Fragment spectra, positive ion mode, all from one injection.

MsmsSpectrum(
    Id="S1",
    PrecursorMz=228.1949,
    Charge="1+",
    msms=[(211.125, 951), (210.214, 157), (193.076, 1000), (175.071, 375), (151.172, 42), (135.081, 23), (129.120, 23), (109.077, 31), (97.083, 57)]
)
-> Best ion formula, uncertain: C13H26NO2+. A better scan would help confirm this. Much of the strong signal is not assigned to this ion. RT = 10.2 min

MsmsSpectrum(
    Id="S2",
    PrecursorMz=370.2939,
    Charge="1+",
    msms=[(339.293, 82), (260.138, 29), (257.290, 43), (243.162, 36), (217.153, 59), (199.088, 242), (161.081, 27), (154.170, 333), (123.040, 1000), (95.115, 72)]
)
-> Best ion formula, uncertain: C21H40NO4+. A better scan would help confirm this. Much of the strong signal is not assigned to this ion. RT = 10.3 min

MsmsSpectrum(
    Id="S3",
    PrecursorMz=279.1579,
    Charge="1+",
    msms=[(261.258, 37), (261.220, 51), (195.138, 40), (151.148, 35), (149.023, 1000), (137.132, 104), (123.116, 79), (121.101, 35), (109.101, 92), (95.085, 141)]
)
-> Assigned ions: 149.023 C8H5O3+, 137.132 C10H17+, 95.085 C7H11+. Ion C16H23O4+, likely [M+H]+ of C16H22O4; structure open. Likely class: Benzene and substituted derivatives. RT = 10.2 min.
Ranked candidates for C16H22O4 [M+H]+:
Dibutyl phthalate, CCCCOC(=O)c1ccccc1C(=O)OCCCC (0.30)
Diisobutyl phthalate, CC(C)COC(=O)c1ccccc1C(=O)OCC(C)C (0.07)
MEHP, CCCCC(CC)COC(=O)c1ccccc1C(=O)O (0.05)
other (0.58)

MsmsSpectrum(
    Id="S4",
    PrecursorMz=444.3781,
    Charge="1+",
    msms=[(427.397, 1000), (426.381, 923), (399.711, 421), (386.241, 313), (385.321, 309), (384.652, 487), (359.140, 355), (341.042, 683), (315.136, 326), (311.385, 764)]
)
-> Likely siloxane background ion. A better scan would help confirm this. RT = 10.3 min

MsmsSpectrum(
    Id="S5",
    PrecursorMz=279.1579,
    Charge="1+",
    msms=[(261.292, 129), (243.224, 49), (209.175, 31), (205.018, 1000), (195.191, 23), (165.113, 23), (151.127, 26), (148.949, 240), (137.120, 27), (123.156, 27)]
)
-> The ion is C16H23O4+. A better scan would help confirm this. Much of the strong signal is not assigned to this ion. RT = 10.2 min

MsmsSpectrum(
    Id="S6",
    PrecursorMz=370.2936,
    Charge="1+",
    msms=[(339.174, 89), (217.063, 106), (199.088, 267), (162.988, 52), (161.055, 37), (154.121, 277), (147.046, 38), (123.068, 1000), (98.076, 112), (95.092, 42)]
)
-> Best ion formula, uncertain: C21H40NO4+. A better scan would help confirm this. RT = 10.4 min

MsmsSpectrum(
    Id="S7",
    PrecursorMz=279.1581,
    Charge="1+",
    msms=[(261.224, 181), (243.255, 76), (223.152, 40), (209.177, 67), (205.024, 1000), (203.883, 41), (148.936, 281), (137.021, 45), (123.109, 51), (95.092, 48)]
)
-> The ion is C16H23O4+. A better scan would help confirm this. Much of the strong signal is not assigned to this ion. RT = 10.3 min

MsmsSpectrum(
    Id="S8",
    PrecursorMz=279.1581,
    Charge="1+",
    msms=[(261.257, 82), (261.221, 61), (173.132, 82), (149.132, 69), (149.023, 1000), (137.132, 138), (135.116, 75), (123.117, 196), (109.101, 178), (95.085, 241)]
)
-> Ion C16H23O4+, likely [M+H]+ of C16H22O4; structure open. A better scan would help confirm this. RT = 10.3 min.
Ranked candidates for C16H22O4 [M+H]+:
Dibutyl phthalate, CCCCOC(=O)c1ccccc1C(=O)OCCCC (0.17)
Diisobutyl phthalate, CC(C)COC(=O)c1ccccc1C(=O)OCC(C)C (0.09)
MEHP, CCCCC(CC)COC(=O)c1ccccc1C(=O)O (0.05)
Octyl hydrogen phthalate, CCCCCCCCOC(=O)c1ccccc1C(=O)O (0.03)
other (0.66)

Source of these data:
Source: Homo sapiens
Mass spectrometer: LTQ Velos ETD
Clinical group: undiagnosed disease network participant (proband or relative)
Method: LC-MS/MS lipidomics, positive mode
Material: blood plasma
Title: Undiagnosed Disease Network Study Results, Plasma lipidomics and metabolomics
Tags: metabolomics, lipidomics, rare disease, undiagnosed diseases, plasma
